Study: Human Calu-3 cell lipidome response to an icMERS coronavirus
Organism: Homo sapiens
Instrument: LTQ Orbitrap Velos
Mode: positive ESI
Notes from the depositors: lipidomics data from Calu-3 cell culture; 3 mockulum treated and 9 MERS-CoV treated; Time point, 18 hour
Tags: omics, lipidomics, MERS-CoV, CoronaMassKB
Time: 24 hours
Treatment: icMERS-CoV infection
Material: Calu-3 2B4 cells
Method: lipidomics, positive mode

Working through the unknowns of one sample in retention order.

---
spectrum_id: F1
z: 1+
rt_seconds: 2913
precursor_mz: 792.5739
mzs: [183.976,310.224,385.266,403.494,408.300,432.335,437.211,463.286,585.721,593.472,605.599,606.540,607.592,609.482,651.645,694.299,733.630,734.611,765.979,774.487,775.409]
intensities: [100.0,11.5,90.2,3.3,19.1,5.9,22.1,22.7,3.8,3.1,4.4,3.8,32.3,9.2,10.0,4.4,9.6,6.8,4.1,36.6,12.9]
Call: Best ion formula, uncertain: C42H83NO10P+.

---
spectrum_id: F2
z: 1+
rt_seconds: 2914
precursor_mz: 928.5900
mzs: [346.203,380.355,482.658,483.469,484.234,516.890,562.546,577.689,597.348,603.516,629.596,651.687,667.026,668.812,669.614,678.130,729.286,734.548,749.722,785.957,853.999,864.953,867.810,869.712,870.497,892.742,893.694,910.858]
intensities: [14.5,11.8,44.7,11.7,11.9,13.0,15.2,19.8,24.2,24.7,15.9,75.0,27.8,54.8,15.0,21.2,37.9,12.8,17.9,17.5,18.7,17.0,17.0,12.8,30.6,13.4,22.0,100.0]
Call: Best ion formula, uncertain: C49H87NO13P+. Some main peaks are unassigned, so the spectrum may be mixed.

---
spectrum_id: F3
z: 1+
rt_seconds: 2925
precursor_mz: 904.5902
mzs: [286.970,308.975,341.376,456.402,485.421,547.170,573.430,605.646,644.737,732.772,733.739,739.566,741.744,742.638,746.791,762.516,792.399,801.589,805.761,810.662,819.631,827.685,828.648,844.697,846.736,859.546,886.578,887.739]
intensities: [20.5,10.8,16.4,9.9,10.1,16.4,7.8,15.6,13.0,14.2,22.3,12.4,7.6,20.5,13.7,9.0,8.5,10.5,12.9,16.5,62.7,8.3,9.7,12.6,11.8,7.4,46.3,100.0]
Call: Best ion formula, uncertain: C47H87NO13P+.

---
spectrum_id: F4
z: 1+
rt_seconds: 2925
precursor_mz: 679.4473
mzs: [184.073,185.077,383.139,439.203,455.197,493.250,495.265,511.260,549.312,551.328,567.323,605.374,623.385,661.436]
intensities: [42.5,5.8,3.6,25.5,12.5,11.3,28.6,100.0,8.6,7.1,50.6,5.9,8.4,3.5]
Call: Tentative formulas, best first: C44H59N2O4+ (96% of fragment height). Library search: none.

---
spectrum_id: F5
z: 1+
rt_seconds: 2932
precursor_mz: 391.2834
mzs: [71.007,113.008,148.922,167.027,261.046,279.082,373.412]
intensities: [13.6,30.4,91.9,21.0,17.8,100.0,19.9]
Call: Best ion formula, uncertain: C24H39O4+. A better scan would help confirm this. Some main peaks are unassigned, so the spectrum may be mixed.

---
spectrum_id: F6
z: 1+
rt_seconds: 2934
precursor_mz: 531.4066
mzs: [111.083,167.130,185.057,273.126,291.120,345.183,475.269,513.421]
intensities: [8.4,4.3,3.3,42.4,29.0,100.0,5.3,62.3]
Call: Best ion formula, uncertain: C30H59O5S+. A better scan would help confirm this. Some main peaks are unassigned, so the spectrum may be mixed.

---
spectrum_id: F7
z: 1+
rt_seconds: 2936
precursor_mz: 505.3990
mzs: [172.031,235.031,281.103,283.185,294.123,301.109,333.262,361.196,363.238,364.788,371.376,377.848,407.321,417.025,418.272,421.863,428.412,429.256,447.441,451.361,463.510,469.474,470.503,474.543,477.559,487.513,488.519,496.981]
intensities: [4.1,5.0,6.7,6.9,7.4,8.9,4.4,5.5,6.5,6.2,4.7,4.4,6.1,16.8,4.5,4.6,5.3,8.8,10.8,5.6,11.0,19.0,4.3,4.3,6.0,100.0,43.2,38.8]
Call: Likely siloxane background ion. A better scan would help confirm this.

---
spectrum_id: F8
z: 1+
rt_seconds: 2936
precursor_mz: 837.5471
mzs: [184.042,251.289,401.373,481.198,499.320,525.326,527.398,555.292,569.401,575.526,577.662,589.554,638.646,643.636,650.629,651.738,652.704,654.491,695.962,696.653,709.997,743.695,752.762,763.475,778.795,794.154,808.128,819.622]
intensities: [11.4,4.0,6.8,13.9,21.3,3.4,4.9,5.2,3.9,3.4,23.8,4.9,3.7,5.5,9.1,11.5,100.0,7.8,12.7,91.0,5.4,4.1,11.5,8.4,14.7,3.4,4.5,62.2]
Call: Best ion formula, uncertain: C43H82O13P+. Another ion of the same compound would help confirm this. Some main peaks are unassigned, so the spectrum may be mixed.

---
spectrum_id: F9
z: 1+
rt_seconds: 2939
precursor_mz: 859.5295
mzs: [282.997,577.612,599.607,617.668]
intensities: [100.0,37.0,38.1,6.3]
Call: A weak lead: PI 34:1, C43H81O13P, [M+Na]+. A better scan would help confirm this.

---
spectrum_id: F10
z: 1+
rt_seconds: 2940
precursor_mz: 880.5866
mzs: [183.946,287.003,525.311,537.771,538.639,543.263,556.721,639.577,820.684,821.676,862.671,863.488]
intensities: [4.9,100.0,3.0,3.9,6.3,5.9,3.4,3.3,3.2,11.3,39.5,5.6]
annotation: [null,"C10H7O10+",null,null,null,null,null,null,null,null,null,null]
Call: Best ion formula, uncertain: C45H87NO13P+. Another ion of the same compound would help confirm this.

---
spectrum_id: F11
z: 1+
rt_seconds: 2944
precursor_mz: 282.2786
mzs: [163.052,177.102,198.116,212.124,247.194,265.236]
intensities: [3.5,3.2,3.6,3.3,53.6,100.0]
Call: Best ion formula, uncertain: C18H36NO+. Some main peaks are unassigned, so the spectrum may be mixed.

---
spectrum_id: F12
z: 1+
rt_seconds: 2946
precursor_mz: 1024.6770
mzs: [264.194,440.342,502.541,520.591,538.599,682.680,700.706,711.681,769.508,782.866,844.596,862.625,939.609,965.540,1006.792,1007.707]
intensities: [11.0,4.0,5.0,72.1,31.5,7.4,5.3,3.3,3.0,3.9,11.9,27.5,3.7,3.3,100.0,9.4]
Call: Best ion formula, uncertain: C52H98NO18+. A better scan would help confirm this. Some main peaks are unassigned, so the spectrum may be mixed.

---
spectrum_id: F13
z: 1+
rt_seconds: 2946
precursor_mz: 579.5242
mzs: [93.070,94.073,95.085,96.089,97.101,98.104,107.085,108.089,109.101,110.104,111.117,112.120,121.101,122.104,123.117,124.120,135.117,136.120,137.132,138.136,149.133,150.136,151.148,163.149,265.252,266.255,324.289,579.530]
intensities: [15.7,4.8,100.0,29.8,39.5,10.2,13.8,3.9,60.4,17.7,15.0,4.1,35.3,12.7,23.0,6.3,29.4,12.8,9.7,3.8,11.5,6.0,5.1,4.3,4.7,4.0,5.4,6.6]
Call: Small ions: 151.148 C11H19+, 149.133 C11H17+, 137.132 C10H17+, 135.117 C10H15+, 123.117 C9H15+, 121.101 C9H13+, 111.117 C8H15+, 109.101 C8H13+, 107.085 C8H11+, 97.101 C7H13+, 95.085 C7H11+, 93.070 C7H9+. Tentative formulas, best first: C39H67N2O+ (69% of fragment height). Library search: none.

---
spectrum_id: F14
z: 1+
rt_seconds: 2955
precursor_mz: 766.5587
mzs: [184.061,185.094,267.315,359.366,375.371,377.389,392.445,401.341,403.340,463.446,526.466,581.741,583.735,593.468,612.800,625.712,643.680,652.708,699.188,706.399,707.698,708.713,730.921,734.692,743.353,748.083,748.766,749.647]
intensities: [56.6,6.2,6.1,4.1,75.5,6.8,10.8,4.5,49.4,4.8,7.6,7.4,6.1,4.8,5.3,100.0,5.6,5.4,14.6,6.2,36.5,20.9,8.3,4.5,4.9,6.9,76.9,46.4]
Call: Best ion formula, uncertain: C40H81NO10P+. Some main peaks are unassigned, so the spectrum may be mixed.

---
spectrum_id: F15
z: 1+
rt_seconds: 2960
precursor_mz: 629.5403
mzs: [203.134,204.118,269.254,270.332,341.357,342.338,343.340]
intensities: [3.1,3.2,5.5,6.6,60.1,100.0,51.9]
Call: Best ion formula, uncertain: C41H71O4+. The selected precursor is its M+2 isotope peak.
